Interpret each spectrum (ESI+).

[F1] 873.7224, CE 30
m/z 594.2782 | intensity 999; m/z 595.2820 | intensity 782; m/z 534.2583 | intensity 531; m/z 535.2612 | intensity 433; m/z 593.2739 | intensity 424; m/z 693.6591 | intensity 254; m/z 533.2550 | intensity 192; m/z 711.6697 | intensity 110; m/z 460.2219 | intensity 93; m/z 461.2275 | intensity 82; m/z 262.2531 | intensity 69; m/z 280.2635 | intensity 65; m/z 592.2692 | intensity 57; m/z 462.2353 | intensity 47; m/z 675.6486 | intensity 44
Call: No formula scored well. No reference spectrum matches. The spectrum may be mixed. tR 7.4 min.

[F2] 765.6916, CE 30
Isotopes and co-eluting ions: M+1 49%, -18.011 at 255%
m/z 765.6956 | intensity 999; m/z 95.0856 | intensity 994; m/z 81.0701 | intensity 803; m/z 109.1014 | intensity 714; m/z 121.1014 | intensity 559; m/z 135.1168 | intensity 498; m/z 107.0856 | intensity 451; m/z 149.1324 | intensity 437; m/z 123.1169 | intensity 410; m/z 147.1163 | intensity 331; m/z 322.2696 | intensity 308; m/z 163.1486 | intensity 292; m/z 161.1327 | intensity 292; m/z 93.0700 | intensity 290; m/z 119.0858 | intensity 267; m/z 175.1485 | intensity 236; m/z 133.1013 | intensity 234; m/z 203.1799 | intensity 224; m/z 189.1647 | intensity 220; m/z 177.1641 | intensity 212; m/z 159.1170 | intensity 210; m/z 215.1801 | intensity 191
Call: Small ions: 163.1486 C12H19+, 161.1327 C12H17+, 159.1170 C12H15+, 149.1324 C11H17+, 135.1168 C10H15+, 133.1013 C10H13+, 123.1169 C9H15+, 119.0858 C9H11+, 109.1014 C8H13+, 107.0856 C8H11+, 95.0856 C7H11+, 93.0700 C7H9+, 81.0701 C6H9+. No formula scored well. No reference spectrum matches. tR 7.6 min.

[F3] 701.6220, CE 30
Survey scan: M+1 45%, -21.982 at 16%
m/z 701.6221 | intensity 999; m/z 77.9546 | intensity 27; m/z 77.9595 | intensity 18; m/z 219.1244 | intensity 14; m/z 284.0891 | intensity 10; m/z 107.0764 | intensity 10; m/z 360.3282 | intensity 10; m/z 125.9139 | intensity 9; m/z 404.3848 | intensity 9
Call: Composition C47H82NaO2+; not identified further. This ion alone may not settle the call. tR 10.9 min.

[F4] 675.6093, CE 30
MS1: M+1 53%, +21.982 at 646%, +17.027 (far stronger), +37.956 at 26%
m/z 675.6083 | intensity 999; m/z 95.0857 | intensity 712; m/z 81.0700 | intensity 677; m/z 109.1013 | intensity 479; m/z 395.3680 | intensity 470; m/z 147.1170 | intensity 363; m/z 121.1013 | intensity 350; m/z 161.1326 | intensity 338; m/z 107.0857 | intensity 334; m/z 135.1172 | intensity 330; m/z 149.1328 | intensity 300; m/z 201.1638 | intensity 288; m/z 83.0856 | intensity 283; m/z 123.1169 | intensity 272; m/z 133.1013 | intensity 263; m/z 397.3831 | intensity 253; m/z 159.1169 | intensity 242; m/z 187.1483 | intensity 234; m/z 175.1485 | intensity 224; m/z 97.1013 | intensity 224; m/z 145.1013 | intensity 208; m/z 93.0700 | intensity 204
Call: Best ion formula, uncertain: C47H79O2+. This ion alone may not settle the call. tR 10.3 min.
Assigned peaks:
m/z 81.0700 C6H9+
m/z 83.0856 C6H11+
m/z 93.0700 C7H9+
m/z 95.0857 C7H11+
m/z 97.1013 C7H13+
m/z 107.0857 C8H11+
m/z 109.1013 C8H13+
m/z 123.1169 C9H15+
m/z 133.1013 C10H13+
m/z 135.1172 C10H15+
m/z 145.1013 C11H13+
m/z 147.1170 C11H15+
m/z 149.1328 C11H17+
m/z 159.1169 C12H15+
m/z 161.1326 C12H17+
m/z 175.1485 C13H19+
m/z 187.1483 C14H19+
m/z 201.1638 C15H21+
m/z 395.3680 C29H47+
m/z 397.3831 C29H49+
m/z 675.6083 C47H79O2+ precursor

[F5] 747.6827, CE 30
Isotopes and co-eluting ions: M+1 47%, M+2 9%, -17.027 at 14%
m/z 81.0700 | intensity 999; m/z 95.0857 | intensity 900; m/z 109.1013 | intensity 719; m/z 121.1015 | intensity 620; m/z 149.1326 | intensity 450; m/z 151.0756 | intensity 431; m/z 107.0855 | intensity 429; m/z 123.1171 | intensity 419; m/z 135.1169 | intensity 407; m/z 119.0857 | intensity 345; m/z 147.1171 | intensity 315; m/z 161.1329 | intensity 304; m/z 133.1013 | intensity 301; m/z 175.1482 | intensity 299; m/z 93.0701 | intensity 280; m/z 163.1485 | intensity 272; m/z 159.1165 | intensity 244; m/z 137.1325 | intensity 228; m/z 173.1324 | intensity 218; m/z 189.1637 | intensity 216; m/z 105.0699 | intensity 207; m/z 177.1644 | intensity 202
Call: Small ions: 173.1324 C13H17+, 163.1485 C12H19+, 161.1329 C12H17+, 159.1165 C12H15+, 151.0756 C9H11O2+, 149.1326 C11H17+, 147.1171 C11H15+, 137.1325 C10H17+, 135.1169 C10H15+, 133.1013 C10H13+, 123.1171 C9H15+, 119.0857 C9H11+, 109.1013 C8H13+, 107.0855 C8H11+, 105.0699 C8H9+, 95.0857 C7H11+, 93.0701 C7H9+, 81.0700 C6H9+. Ranked ion formulas (unconfirmed): C43H91N2O7+, score 0.46. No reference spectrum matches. tR 8.0 min.

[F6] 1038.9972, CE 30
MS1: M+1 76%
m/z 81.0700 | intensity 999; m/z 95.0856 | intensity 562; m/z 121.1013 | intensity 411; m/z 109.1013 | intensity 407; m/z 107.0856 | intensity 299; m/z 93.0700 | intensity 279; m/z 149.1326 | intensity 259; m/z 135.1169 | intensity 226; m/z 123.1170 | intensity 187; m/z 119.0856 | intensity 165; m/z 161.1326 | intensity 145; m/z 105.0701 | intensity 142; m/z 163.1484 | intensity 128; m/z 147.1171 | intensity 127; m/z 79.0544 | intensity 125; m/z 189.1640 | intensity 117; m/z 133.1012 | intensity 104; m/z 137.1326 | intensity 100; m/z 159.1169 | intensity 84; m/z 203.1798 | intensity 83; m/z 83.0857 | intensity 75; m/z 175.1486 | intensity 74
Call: Small ions: 163.1484 C12H19+, 161.1326 C12H17+, 159.1169 C12H15+, 149.1326 C11H17+, 147.1171 C11H15+, 137.1326 C10H17+, 135.1169 C10H15+, 133.1012 C10H13+, 123.1170 C9H15+, 119.0856 C9H11+, 109.1013 C8H13+, 107.0856 C8H11+, 105.0701 C8H9+, 95.0856 C7H11+, 93.0700 C7H9+, 83.0857 C6H11+, 81.0700 C6H9+, 79.0544 C6H7+. No formula scored well. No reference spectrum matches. tR 12.2 min.

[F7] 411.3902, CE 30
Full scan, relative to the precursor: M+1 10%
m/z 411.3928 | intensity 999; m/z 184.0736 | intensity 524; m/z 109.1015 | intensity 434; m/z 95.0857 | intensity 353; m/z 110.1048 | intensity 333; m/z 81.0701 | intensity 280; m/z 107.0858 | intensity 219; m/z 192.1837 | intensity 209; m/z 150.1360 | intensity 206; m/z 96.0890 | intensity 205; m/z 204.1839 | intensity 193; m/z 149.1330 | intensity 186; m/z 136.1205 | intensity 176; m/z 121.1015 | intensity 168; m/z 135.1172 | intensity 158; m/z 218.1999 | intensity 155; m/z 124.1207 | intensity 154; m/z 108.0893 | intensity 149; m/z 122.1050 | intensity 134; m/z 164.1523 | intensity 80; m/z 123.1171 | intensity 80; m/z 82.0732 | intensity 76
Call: Small ions: 149.1330 C11H17+, 135.1172 C10H15+, 123.1171 C9H15+, 109.1015 C8H13+, 107.0858 C8H11+, 95.0857 C7H11+, 81.0701 C6H9+. No formula scored well. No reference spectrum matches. tR 10.0 min.

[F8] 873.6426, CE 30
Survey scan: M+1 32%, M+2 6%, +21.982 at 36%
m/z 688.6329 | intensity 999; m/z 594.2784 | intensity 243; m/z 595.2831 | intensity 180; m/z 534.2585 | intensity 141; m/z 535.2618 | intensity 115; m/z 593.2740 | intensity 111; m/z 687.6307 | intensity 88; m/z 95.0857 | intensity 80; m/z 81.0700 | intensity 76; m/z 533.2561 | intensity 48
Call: Best ion formula, uncertain: C48H91NO10P+. What was isolated is the M+1 isotope of that ion. tR 6.9 min.

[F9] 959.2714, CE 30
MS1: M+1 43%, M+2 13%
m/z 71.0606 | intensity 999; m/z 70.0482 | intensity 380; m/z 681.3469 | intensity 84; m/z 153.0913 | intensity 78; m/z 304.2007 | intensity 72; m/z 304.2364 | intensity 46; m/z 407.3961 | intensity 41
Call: Small ions: 153.0913 C9H13O2+, 71.0606 C3H7N2+. No formula scored well. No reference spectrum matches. tR 8.0 min.

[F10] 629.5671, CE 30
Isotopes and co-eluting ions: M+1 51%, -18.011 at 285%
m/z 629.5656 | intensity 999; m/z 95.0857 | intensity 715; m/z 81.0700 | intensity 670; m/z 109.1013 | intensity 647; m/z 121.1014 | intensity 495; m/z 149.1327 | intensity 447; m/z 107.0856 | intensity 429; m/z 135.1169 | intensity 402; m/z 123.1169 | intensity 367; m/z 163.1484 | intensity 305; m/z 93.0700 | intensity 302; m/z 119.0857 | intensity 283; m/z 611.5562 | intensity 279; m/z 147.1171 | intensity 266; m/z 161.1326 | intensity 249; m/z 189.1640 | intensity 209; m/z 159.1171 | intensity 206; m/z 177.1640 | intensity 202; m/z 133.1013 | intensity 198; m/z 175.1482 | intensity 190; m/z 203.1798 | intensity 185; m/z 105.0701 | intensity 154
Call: Neutral losses: H2O to 611.5562. Ranked ion formulas (unconfirmed): C45H73O+, score 0.89. If right, neutral C45H72O, [M+H]+. Assuming C45H73O+: fragments: 611.5562 C45H71+, 203.1798 C15H23+, 189.1640 C14H21+, 177.1640 C13H21+, 175.1482 C13H19+, 163.1484 C12H19+, 161.1326 C12H17+, 159.1171 C12H15+, 149.1327 C11H17+, 147.1171 C11H15+, 135.1169 C10H15+, 133.1013 C10H13+, 123.1169 C9H15+, 119.0857 C9H11+, 109.1013 C8H13+, 107.0856 C8H11+, 105.0701 C8H9+, 95.0857 C7H11+, 93.0700 C7H9+, 81.0700 C6H9+. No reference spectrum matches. tR 5.4 min.

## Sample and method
Organism or sample type: Arabidopsis thaliana
Acquired on: Thermo Q Exactive HF hybrid Orbitrap
Sample: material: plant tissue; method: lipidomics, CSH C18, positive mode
Dataset: Arabidopsis Nit1 knockout metabolomics
Accession: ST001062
